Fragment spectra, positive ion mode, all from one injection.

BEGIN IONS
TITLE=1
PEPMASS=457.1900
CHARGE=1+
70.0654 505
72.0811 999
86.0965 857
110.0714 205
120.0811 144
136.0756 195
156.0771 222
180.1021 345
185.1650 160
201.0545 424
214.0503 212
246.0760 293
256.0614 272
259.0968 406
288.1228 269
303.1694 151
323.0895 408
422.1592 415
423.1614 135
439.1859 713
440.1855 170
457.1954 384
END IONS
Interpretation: By mass alone: 120.0811 C8H10N+, 86.0965 C5H12N+, 72.0811 C4H10N+, 70.0654 C4H8N+. tR 2.4 min.

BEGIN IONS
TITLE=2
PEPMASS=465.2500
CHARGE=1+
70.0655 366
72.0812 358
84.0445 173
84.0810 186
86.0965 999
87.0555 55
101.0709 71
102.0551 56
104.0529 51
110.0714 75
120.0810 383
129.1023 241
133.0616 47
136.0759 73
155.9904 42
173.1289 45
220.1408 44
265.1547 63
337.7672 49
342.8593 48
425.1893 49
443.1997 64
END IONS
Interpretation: Ion formula probably C22H34N5O6+. The selected precursor is its M+1 isotope peak. (p = 0.66). tR 2.2 min.

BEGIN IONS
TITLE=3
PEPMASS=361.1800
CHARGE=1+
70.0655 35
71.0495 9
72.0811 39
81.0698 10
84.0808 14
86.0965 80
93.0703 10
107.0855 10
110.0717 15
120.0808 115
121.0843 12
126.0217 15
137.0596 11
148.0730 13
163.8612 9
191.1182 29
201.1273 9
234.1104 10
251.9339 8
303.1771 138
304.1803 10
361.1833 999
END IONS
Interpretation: By mass alone: 120.0808 C8H10N+, 107.0855 C8H11+, 93.0703 C7H9+, 86.0965 C5H12N+, 84.0808 C5H10N+, 81.0698 C6H9+, 72.0811 C4H10N+, 70.0655 C4H8N+. tR 2.5 min.

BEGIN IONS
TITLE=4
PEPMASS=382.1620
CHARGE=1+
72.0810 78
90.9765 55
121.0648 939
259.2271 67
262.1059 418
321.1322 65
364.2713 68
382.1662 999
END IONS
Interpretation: Likely formula C22H23NO5 ([M+H]+, ion C22H24NO5+). (p = 0.76). tR 1.3 min.
Assigned peaks: 382.1662 C22H24NO5+ (precursor); 262.1059 C14H16NO4+; 121.0648 C8H9O+; 72.0810 C4H10N+

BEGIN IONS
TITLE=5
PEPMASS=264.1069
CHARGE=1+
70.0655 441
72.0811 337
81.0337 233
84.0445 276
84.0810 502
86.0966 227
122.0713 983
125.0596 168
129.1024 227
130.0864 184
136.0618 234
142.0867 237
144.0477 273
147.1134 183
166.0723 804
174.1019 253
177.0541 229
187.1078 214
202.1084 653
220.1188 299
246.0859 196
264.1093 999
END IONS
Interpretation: Neutral losses: CO2 to 220.1188, C6H12O6 to 84.0445. By mass alone: 86.0966 C5H12N+, 84.0810 C5H10N+, 84.0445 C4H6NO+, 72.0811 C4H10N+, 70.0655 C4H8N+. tR 0.4 min.

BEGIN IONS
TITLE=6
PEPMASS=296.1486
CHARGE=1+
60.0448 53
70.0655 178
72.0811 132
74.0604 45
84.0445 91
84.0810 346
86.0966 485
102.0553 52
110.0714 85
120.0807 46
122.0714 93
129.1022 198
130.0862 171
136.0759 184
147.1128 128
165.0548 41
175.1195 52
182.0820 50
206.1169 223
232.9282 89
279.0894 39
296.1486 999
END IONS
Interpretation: Ion formula probably C15H22NO5+. (p = 0.79). tR 0.5 min.
Assigned peaks: 296.1486 C15H22NO5+ (precursor); 206.1169 C12H16NO2+; 182.0820 C9H12NO3+; 165.0548 C9H9O3+; 136.0759 C8H10NO+; 130.0862 C6H12NO2+; 120.0807 C8H10N+; 102.0553 C4H8NO2+; 86.0966 C5H12N+; 84.0810 C5H10N+; 84.0445 C4H6NO+; 74.0604 C3H8NO+; 72.0811 C4H10N+; 70.0655 C4H8N+; 60.0448 C2H6NO+
Structure candidates for C15H21NO5 [M+H]+, most likely first: CCCN(CCCOc1ccc2c(c1)OCO2)CC(=O)O, p=7%; CCN(CC)CC(=O)OCC(=O)c1ccc(O)c(OC)c1, p=5%; none of these, p=88%

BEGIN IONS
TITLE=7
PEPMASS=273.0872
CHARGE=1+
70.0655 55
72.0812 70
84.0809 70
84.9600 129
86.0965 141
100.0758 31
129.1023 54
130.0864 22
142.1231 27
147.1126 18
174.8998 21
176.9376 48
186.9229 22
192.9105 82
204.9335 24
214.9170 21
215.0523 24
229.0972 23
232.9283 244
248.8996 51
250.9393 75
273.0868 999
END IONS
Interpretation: By mass alone: 72.0812 C4H10N+, 70.0655 C4H8N+. tR 1.4 min.

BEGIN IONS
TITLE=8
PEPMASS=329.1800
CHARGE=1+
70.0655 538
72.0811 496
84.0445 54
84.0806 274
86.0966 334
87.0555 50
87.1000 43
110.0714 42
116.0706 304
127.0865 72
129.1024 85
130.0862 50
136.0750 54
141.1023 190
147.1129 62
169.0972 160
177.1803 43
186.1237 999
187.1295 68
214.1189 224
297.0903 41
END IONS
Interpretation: [M+H]+ of C14H24N4O5; a weak lead is Asn-Val-Pro, CC(C)C(NC(=O)C(N)CC(N)=O)C(=O)N1CCCC1C(=O)O or something close to it. (p = 0.58). tR 0.6 min.
Assigned peaks: 214.1189 C9H16N3O3+; 186.1237 C8H16N3O2+; 169.0972 C8H13N2O2+; 147.1129 C6H15N2O2+; 141.1023 C7H13N2O+; 136.0750 C8H10NO+; 130.0862 C6H12NO2+; 129.1024 C6H13N2O+; 127.0865 C6H11N2O+; 116.0706 C5H10NO2+; 110.0714 C5H8N3+; 87.0555 C3H7N2O+; 86.0966 C5H12N+; 84.0806 C5H10N+; 84.0445 C4H6NO+; 72.0811 C4H10N+; 70.0655 C4H8N+
Structure candidates for C14H24N4O5 [M+H]+, most likely first: Asn-Val-Pro, CC(C)C(NC(=O)C(N)CC(N)=O)C(=O)N1CCCC1C(=O)O, p=58%; none of these, p=42%

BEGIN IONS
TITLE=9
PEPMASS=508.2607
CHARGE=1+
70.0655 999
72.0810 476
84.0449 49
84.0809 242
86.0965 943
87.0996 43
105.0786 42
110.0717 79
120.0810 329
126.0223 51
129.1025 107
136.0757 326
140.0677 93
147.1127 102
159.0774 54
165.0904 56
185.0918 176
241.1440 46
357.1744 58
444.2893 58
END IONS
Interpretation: By mass alone: 120.0810 C8H10N+, 86.0965 C5H12N+, 84.0809 C5H10N+, 72.0810 C4H10N+, 70.0655 C4H8N+. tR 2.4 min.

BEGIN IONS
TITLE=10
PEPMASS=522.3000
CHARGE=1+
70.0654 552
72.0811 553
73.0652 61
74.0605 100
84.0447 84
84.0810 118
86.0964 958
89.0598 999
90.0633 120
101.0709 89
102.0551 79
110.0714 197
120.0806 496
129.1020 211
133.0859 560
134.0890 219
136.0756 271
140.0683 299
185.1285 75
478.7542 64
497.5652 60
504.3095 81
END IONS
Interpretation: By mass alone: 120.0806 C8H10N+, 102.0551 C4H8NO2+, 101.0709 C4H9N2O+, 89.0598 C4H9O2+, 86.0964 C5H12N+, 84.0810 C5H10N+, 84.0447 C4H6NO+, 74.0605 C3H8NO+, 72.0811 C4H10N+, 70.0654 C4H8N+. tR 2.3 min.

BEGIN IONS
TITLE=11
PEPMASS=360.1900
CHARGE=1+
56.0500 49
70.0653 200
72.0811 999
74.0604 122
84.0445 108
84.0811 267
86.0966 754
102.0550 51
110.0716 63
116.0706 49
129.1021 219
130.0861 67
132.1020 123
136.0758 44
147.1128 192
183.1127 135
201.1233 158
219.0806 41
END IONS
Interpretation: By mass alone: 102.0550 C4H8NO2+, 86.0966 C5H12N+, 84.0811 C5H10N+, 84.0445 C4H6NO+, 74.0604 C3H8NO+, 72.0811 C4H10N+, 70.0653 C4H8N+. Candidate ion formulas, none certain: C19H26N3O4+ 0.10. tR 1.7 min.

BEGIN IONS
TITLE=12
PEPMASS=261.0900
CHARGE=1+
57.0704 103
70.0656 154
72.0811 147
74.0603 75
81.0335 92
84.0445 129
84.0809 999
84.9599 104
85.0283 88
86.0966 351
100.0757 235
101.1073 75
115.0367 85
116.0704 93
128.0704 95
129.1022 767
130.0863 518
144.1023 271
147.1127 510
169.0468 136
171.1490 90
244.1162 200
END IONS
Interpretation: Candidate ion formulas, none certain: C10H17N2O4S+ 0.59. Top candidate: [M+H]+ of C10H16N2O4S. Under C10H17N2O4S+: fragments: 147.1127 C6H15N2O2+, 144.1023 C7H14NO2+, 130.0863 C6H12NO2+, 129.1022 C6H13N2O+, 128.0704 C6H10NO2+, 116.0704 C5H10NO2+, 101.1073 C5H13N2+, 100.0757 C5H10NO+, 86.0966 C5H12N+, 85.0283 C4H5O2+, 84.0809 C5H10N+, 84.0445 C4H6NO+, 81.0335 C5H5O+, 74.0603 C3H8NO+, 72.0811 C4H10N+, 70.0656 C4H8N+, 57.0704 C4H9+. tR 0.3 min.

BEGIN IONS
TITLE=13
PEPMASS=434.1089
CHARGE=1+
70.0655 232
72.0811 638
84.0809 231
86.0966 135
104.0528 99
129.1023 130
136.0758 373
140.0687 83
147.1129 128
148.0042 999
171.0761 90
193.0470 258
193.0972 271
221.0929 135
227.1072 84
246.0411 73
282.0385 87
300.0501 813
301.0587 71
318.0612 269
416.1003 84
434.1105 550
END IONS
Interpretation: By mass alone: 86.0966 C5H12N+, 84.0809 C5H10N+, 72.0811 C4H10N+, 70.0655 C4H8N+. tR 1.6 min.

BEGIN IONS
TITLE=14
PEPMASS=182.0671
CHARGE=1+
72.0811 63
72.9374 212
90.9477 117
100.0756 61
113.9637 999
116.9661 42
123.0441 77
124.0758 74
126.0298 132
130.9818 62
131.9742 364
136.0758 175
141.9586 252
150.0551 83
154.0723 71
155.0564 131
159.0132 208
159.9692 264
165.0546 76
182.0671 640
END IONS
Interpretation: Ion formula probably C6H8N5O2+. This spectrum alone may not be enough to confirm it. Much of the strong signal is not assigned to this ion. tR 0.4 min.

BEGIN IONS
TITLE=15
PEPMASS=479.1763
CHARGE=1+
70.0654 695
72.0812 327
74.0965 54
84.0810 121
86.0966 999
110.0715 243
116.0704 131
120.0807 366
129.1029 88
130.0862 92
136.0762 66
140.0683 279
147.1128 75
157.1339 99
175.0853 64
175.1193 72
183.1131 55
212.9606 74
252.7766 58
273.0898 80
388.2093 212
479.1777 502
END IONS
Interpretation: By mass alone: 120.0807 C8H10N+, 116.0704 C5H10NO2+, 86.0966 C5H12N+, 84.0810 C5H10N+, 74.0965 C4H12N+, 72.0812 C4H10N+, 70.0654 C4H8N+. tR 2.1 min.

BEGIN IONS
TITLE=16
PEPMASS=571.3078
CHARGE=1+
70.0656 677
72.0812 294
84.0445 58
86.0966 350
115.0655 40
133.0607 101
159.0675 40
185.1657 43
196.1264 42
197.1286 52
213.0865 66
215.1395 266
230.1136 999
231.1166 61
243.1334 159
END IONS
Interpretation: By mass alone: 86.0966 C5H12N+, 84.0445 C4H6NO+, 72.0812 C4H10N+, 70.0656 C4H8N+. tR 1.8 min.

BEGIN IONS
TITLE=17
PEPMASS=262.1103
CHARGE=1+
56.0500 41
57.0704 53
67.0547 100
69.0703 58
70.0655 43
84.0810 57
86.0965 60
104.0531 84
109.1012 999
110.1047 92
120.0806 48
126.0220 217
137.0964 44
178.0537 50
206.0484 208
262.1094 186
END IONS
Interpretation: Likely formula C11H19NO4S ([M+H]+, ion C11H20NO4S+). (p = 0.70). tR 1.5 min.
Assigned peaks: 262.1094 C11H20NO4S+ (precursor); 206.0484 C7H12NO4S+; 178.0537 C6H12NO3S+; 137.0964 C9H13O+; 126.0220 C2H8NO3S+; 120.0806 C8H10N+; 109.1012 C8H13+; 104.0531 C4H10NS+; 86.0965 C5H12N+; 84.0810 C5H10N+; 70.0655 C4H8N+; 69.0703 C5H9+; 67.0547 C5H7+; 57.0704 C4H9+; 56.0500 C3H6N+

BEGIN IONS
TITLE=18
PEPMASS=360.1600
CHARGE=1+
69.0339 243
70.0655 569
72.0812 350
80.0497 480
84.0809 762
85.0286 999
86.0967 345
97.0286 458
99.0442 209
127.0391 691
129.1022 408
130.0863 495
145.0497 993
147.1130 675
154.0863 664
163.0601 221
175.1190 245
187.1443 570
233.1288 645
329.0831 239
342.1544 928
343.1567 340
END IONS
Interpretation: By mass alone: 86.0967 C5H12N+, 85.0286 C4H5O2+, 84.0809 C5H10N+, 80.0497 C5H6N+, 72.0812 C4H10N+, 70.0655 C4H8N+. tR 0.3 min.

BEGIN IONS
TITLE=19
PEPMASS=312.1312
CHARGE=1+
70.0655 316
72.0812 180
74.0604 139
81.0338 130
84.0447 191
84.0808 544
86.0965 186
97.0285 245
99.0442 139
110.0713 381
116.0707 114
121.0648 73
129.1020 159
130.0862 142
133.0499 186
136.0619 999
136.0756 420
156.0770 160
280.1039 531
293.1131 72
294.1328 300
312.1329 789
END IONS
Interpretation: Neutral losses: CH4O to 280.1039. By mass alone: 116.0707 C5H10NO2+, 86.0965 C5H12N+, 84.0808 C5H10N+, 84.0447 C4H6NO+, 74.0604 C3H8NO+, 72.0812 C4H10N+, 70.0655 C4H8N+. tR 0.4 min.

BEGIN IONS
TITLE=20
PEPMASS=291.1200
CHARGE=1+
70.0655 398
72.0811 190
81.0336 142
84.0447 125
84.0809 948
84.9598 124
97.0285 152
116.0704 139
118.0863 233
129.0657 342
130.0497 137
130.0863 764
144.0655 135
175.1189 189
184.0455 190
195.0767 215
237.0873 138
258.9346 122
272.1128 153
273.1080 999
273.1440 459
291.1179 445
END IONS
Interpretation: Ion formula probably C11H19N2O7+. This spectrum alone may not be enough to confirm it. (p = 0.53). tR 0.3 min.
Assigned peaks: 291.1179 C11H19N2O7+ (precursor); 273.1080 C11H17N2O6+; 237.0873 C11H13N2O4+; 195.0767 C9H11N2O3+; 184.0455 C4H10NO7+; 144.0655 C6H10NO3+; 130.0863 C6H12NO2+; 130.0497 C5H8NO3+; 129.0657 C5H9N2O2+; 118.0863 C5H12NO2+; 116.0704 C5H10NO2+; 97.0285 C5H5O2+; 84.0809 C5H10N+; 84.0447 C4H6NO+; 81.0336 C5H5O+; 72.0811 C4H10N+; 70.0655 C4H8N+
Structure candidates for C11H18N2O7 [M+H]+, most likely first: N-succinyl-LL-2,6-diaminopimelic acid, NC(CCCC(NC(=O)CCC(=O)O)C(=O)O)C(=O)O, p=30%; none of these, p=70%

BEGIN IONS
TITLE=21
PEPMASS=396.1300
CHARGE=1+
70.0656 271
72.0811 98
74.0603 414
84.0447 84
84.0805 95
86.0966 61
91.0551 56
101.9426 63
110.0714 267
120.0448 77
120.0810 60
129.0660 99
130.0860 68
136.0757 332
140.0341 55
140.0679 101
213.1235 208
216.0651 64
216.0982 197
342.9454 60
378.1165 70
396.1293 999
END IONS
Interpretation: Neutral losses: C6H12O6 to 216.0651. By mass alone: 140.0341 C6H6NO3+, 120.0810 C8H10N+, 91.0551 C7H7+, 86.0966 C5H12N+, 84.0805 C5H10N+, 84.0447 C4H6NO+, 74.0603 C3H8NO+, 72.0811 C4H10N+, 70.0656 C4H8N+. tR 0.5 min.

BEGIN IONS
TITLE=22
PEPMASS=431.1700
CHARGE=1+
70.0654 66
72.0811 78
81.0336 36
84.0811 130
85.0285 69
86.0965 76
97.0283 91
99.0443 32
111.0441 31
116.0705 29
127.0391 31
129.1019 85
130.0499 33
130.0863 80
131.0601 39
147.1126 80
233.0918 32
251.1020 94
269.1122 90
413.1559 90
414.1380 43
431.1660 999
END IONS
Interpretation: By mass alone: 131.0601 C8H7N2+, 130.0499 C5H8NO3+, 116.0705 C5H10NO2+, 86.0965 C5H12N+, 85.0285 C4H5O2+, 84.0811 C5H10N+, 72.0811 C4H10N+, 70.0654 C4H8N+. tR 0.3 min.

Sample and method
Sample origin: Mus musculus
Instrument: Q Exactive
Study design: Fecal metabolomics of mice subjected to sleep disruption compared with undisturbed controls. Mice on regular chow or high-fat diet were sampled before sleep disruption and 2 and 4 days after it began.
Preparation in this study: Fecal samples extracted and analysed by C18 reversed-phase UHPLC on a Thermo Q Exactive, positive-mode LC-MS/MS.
Method: C18 RP UHPLC, Q Exactive, positive mode
Treatment: sleep disruption
Medium: high-fat diet
Time: day 4 of sleep disruption
Material: feces
Strain: C57BL/6N
Latitude and longitude as deposited: 42.06 N, 87.67 W
Project: ONR MouseStudy
Keywords: Sleep Disruption
Repository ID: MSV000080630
